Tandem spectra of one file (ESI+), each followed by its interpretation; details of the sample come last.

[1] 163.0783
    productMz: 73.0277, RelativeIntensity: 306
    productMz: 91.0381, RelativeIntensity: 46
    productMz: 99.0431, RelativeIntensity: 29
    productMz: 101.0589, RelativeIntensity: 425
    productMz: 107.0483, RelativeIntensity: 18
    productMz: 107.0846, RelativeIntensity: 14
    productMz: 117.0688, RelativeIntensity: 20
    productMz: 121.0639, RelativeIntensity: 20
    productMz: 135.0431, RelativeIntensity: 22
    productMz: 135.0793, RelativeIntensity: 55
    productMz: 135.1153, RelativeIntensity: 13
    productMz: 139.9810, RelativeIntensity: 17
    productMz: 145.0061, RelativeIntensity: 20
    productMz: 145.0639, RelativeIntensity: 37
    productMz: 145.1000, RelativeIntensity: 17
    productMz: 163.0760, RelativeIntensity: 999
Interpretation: Tentative formulas, best first: C7H15O2S+ (score 0.77, explains 45%). The first would be C7H14O2S as [M+H]+. Assuming C7H15O2S+: peaks explained: 101.0589 C5H9O2+, 99.0431 C5H7O2+, 73.0277 C3H5O2+. RT 0.9 min.

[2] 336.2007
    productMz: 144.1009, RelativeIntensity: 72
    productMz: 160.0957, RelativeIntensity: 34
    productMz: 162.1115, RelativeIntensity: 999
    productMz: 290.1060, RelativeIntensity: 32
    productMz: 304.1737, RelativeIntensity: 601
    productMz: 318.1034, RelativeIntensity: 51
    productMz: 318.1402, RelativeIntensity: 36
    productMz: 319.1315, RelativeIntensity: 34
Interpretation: Precursor loses CH4O to 304.1737. Tentative formulas, best first: C15H30NO7+ (score 0.67, explains 53%). Assuming C15H30NO7+: fragment formulas: 304.1737 C14H26NO6+, 162.1115 C7H16NO3+. RT 1.7 min.

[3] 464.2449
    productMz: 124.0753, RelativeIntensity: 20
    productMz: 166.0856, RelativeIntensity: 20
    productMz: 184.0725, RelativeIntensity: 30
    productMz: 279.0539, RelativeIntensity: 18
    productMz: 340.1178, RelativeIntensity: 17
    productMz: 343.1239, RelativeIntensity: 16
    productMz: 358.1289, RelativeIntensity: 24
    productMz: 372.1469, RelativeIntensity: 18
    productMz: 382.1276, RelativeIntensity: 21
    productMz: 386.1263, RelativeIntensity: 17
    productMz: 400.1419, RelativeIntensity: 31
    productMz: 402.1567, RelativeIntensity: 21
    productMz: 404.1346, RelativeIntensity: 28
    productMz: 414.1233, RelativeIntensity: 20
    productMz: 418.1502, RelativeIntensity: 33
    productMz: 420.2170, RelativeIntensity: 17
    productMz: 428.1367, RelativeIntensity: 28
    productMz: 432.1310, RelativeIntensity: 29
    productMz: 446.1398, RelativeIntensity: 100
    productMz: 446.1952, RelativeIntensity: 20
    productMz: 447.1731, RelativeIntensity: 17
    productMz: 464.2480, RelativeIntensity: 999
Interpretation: Small ions: 166.0856 C9H12NO2+, 124.0753 C7H10NO+. RT 3.3 min.

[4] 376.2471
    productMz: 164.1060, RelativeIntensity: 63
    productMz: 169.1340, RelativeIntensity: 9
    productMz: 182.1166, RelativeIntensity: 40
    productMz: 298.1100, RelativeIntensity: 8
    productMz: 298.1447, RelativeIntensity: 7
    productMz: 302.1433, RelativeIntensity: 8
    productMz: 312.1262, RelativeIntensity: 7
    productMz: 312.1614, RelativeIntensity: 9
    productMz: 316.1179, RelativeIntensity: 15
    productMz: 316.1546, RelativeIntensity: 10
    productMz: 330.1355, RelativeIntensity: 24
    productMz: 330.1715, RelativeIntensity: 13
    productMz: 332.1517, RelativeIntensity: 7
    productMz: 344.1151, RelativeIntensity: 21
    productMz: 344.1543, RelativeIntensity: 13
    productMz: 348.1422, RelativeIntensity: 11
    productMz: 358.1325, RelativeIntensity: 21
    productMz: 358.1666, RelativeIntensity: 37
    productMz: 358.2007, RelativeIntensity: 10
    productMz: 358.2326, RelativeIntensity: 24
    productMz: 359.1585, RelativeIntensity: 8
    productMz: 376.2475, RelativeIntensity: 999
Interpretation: Composition C22H34NO4+; not identified further. This scan alone may not settle the call. RT 4.5 min.

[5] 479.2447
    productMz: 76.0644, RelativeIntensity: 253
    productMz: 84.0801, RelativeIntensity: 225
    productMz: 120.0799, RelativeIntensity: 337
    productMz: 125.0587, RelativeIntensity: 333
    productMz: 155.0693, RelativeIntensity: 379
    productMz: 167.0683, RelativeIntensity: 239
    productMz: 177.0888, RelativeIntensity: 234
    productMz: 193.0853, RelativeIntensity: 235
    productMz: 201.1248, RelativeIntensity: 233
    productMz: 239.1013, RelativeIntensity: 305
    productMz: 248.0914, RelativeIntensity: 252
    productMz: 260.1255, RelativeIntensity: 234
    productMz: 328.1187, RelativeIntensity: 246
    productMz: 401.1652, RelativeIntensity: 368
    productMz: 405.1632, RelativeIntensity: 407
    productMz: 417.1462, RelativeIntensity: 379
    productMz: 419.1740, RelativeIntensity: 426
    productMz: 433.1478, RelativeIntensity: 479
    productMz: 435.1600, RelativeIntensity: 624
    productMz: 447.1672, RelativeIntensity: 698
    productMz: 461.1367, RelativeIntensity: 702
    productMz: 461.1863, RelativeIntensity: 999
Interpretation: Small ions: 155.0693 C8H11O3+, 125.0587 C7H9O2+, 120.0799 C8H10N+, 84.0801 C5H10N+. RT 4.7 min.

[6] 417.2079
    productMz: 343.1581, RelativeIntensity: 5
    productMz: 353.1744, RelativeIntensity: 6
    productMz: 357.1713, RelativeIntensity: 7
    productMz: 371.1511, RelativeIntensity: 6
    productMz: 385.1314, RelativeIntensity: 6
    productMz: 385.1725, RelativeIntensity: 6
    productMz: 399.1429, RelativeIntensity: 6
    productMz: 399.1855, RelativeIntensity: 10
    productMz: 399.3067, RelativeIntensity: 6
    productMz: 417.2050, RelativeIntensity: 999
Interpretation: Composition C18H34NaO9+; not identified further. This ion alone may not settle the call. RT 5.1 min.

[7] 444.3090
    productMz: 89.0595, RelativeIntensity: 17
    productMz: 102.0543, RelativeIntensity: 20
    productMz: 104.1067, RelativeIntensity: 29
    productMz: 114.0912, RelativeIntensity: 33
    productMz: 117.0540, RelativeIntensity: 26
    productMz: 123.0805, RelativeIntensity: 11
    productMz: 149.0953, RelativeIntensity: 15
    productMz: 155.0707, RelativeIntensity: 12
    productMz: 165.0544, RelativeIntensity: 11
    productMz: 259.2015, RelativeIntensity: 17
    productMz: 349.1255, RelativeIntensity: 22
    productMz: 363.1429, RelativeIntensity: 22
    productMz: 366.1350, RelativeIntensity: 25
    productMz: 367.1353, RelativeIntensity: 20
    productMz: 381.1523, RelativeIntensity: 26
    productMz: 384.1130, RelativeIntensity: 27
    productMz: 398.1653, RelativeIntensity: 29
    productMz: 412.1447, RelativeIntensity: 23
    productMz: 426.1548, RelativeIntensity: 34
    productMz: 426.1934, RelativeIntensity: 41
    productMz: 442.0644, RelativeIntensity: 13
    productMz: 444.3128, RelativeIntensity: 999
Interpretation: Small ions: 149.0953 C10H13O+, 117.0540 C5H9O3+, 104.1067 C5H14NO+, 102.0543 C4H8NO2+, 89.0595 C4H9O2+. RT 5.1 min.

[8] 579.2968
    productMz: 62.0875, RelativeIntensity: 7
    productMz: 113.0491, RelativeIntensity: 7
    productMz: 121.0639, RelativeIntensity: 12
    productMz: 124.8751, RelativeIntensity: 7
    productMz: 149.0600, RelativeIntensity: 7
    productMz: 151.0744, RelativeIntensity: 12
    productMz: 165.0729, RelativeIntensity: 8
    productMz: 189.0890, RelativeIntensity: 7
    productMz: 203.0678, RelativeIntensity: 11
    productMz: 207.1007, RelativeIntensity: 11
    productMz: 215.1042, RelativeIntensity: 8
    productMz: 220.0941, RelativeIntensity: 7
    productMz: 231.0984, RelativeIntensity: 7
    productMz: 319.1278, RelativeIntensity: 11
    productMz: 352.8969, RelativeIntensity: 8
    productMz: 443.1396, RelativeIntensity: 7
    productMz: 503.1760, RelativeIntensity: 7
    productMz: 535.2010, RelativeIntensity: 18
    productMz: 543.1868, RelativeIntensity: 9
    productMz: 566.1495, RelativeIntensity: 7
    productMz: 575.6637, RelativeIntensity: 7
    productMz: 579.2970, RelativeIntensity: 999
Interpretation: Ion formula probably C25H48NaO13+. This ion alone may not settle the call. RT 5.1 min.

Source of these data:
Source given for the study: environmental samples
Acquired on: LTQ Orbitrap Elite
Sample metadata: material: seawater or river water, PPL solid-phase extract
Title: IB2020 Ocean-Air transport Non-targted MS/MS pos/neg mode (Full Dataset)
